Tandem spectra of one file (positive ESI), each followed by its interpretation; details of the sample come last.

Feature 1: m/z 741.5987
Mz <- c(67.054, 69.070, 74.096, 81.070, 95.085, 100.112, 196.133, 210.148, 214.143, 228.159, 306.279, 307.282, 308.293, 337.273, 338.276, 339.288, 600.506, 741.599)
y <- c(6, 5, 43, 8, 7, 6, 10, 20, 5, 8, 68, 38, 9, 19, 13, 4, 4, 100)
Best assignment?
Low-mass fragments fit 100.112 C6H14N+, 95.085 C7H11+, 81.070 C6H9+, 74.096 C4H12N+, 69.070 C5H9+, 67.054 C5H7+. Formula: undetermined. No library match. It comes off at 7.8 min.

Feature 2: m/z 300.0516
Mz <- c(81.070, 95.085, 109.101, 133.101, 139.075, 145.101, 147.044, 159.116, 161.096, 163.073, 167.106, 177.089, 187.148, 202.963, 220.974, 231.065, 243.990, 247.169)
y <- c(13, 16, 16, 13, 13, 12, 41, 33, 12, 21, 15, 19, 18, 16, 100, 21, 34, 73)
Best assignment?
Losses from the precursor: C4H8 to 243.990. Low-mass fragments fit 145.101 C11H13+, 133.101 C10H13+, 109.101 C8H13+, 95.085 C7H11+, 81.070 C6H9+. Formula: undetermined. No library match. It comes off at 4.1 min.

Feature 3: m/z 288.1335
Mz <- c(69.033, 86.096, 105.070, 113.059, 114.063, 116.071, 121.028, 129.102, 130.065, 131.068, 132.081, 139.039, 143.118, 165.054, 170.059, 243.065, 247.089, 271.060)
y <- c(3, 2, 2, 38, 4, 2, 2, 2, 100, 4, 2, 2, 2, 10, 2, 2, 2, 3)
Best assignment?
Tentative composition C15H18N3O3+. Confidence 0.51. It comes off at 2.1 min.
Assigned peaks: 113.059 = C6H9O2+; 130.065 = C9H8N+; 165.054 = C9H9O3+

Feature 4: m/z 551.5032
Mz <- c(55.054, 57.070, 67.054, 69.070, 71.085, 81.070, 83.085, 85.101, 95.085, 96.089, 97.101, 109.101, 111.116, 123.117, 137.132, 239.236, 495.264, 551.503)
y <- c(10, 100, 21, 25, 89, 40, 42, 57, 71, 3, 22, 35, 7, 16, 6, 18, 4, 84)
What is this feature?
Tentative composition C35H67O4+. It comes off at 12.0 min.
Assigned peaks: 55.054 = C4H7+; 57.070 = C4H9+; 67.054 = C5H7+; 69.070 = C5H9+; 71.085 = C5H11+; 81.070 = C6H9+; 83.085 = C6H11+; 85.101 = C6H13+; 95.085 = C7H11+; 97.101 = C7H13+; 109.101 = C8H13+; 111.116 = C8H15+; 123.117 = C9H15+; 137.132 = C10H17+; 239.236 = C16H31O+; 551.503 = C35H67O4+ (precursor)

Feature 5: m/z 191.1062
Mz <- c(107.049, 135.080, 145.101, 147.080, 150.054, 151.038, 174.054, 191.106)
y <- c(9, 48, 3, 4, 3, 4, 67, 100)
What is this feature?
Composition C12H15O2+; not identified further. It comes off at 6.8 min.

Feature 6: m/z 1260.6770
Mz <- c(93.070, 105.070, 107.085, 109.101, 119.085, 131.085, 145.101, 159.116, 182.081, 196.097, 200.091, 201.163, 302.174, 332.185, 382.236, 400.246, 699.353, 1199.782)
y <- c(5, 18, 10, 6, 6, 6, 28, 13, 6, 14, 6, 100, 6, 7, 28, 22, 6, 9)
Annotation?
Low-mass fragments fit 159.116 C12H15+, 145.101 C11H13+, 131.085 C10H11+, 119.085 C9H11+, 109.101 C8H13+, 107.085 C8H11+, 105.070 C8H9+, 93.070 C7H9+. Formula: undetermined. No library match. It comes off at 8.6 min.

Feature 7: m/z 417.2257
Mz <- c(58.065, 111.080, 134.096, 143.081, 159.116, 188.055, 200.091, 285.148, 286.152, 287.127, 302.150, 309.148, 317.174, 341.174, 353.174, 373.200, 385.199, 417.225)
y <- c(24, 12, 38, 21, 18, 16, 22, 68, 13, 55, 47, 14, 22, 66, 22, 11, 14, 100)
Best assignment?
Ion C24H33O6+, likely [M+H]+ of C24H32O6; structure open. Confidence 0.76. It comes off at 6.8 min.
Assigned peaks: 111.080 = C7H11O+; 159.116 = C12H15+; 285.148 = C18H21O3+; 287.127 = C17H19O4+; 302.150 = C18H22O4+•; 317.174 = C19H25O4+; 341.174 = C21H25O4+; 353.174 = C22H25O4+; 373.200 = C22H29O5+; 385.199 = C23H29O5+; 417.225 = C24H33O6+ (precursor)

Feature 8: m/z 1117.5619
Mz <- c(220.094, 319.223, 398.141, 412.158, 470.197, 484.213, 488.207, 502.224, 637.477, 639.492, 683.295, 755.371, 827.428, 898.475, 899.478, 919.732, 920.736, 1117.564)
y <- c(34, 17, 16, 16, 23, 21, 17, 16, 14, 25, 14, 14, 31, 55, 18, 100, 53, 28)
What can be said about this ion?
Formula: undetermined. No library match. It comes off at 10.7 min.

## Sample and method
MS platform: Q Exactive
Run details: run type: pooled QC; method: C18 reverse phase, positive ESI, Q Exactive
Study: Chemical and Genetic Fungal Diversity
Tags: LCMS, ALTERNARIA
